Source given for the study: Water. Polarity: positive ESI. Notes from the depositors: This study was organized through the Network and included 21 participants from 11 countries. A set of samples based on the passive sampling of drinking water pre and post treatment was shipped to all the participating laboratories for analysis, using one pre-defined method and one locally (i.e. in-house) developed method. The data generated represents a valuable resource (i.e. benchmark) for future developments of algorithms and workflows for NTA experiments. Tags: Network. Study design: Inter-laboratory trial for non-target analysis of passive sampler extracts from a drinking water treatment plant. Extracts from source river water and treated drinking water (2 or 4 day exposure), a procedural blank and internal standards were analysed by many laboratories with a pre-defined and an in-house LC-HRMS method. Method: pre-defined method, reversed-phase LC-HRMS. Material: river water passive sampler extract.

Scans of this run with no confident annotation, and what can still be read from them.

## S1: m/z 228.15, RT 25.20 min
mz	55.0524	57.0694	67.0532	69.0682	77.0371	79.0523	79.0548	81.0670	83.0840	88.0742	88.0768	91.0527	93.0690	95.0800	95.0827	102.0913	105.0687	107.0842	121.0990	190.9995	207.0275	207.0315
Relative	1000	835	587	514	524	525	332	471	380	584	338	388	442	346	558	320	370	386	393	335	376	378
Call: No annotation.

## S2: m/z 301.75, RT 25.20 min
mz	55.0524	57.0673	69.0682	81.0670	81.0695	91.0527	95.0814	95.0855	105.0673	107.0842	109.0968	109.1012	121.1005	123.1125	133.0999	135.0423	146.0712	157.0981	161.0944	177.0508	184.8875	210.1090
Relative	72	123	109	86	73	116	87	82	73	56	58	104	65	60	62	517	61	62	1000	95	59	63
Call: Low-mass fragments fit 95.0855 C7H11+, 81.0695 C6H9+.

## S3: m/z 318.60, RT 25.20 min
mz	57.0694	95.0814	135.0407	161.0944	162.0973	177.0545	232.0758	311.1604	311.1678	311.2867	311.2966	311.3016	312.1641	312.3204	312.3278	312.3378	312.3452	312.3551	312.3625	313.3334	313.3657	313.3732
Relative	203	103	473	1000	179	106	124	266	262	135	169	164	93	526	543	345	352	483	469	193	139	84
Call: Unassigned.

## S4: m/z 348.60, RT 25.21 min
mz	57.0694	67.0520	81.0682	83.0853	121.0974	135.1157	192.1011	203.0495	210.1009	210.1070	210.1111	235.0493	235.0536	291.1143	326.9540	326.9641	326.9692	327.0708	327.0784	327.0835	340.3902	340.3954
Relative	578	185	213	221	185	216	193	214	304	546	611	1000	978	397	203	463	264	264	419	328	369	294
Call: Low-mass fragments fit 121.0974 C4H13N2O2+, 83.0853 C6H11+.

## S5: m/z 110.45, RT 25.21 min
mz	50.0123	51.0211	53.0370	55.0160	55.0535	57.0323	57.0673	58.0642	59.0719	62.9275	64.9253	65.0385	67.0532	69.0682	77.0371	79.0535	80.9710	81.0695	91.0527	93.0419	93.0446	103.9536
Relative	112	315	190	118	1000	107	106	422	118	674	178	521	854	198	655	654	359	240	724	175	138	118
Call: Unknown.

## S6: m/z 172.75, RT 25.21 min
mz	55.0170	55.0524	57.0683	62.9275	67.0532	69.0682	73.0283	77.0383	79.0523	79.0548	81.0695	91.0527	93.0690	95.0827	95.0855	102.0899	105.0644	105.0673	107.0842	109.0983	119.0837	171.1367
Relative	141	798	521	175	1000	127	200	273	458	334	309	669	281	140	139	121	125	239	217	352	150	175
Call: Unassigned.

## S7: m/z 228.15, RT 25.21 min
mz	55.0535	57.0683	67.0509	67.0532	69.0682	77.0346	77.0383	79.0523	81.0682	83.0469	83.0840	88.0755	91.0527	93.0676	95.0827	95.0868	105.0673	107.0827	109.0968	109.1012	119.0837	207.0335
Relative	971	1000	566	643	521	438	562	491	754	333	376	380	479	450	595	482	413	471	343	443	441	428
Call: Low-mass fragments fit 109.1012 C8H13+, 77.0383 C6H5+.

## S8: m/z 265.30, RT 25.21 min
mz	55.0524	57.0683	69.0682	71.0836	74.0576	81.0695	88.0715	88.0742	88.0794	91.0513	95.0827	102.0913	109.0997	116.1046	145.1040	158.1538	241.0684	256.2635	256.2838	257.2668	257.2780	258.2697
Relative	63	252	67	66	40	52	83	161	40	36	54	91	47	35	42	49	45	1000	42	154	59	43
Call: No confident match or formula.

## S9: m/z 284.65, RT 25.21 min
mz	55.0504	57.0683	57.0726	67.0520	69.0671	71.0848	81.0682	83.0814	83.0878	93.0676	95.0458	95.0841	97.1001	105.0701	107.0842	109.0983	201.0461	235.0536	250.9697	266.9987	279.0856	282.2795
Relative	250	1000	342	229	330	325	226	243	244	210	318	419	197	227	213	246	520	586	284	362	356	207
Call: No annotation.

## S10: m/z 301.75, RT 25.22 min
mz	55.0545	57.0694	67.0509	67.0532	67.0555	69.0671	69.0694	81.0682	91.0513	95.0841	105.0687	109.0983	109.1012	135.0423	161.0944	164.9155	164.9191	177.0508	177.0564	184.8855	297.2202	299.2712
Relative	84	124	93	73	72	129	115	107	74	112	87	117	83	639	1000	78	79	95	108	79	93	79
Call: Low-mass fragments fit 55.0545 C4H7+.

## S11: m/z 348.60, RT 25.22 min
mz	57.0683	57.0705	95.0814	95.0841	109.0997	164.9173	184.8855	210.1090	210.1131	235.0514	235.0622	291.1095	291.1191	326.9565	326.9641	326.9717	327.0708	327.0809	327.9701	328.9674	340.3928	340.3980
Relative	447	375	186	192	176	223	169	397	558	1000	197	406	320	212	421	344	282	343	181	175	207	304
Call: Unassigned.

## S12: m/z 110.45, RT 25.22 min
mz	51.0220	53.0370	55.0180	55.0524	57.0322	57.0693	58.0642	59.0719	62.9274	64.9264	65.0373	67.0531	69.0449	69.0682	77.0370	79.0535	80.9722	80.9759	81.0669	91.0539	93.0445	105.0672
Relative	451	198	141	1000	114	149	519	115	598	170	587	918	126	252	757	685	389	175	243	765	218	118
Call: Unassigned.

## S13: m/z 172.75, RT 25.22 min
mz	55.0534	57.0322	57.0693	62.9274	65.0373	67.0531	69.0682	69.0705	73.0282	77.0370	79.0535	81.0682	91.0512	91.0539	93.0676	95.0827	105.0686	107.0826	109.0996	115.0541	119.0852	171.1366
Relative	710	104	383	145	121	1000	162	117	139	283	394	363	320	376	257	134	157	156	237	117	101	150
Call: No annotation.

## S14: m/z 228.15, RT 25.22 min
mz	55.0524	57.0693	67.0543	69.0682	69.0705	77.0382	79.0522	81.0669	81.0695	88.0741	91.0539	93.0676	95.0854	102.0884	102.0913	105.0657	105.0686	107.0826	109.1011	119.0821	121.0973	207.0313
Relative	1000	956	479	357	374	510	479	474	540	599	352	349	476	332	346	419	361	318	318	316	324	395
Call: Low-mass fragments fit 121.0973 C4H13N2O2+, 109.1011 C8H13+, 95.0854 C7H11+, 91.0539 C7H7+, 77.0382 C6H5+, 67.0543 C5H7+. Often a marker: 91.0539 (benzyl or tropylium); isomers are possible.

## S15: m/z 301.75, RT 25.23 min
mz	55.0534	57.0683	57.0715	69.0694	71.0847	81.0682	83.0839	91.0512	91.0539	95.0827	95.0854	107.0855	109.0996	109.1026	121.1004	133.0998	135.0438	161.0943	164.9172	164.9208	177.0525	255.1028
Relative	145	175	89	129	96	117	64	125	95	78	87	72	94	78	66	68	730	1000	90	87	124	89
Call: Low-mass fragments fit 95.0854 C7H11+, 91.0539 C7H7+.
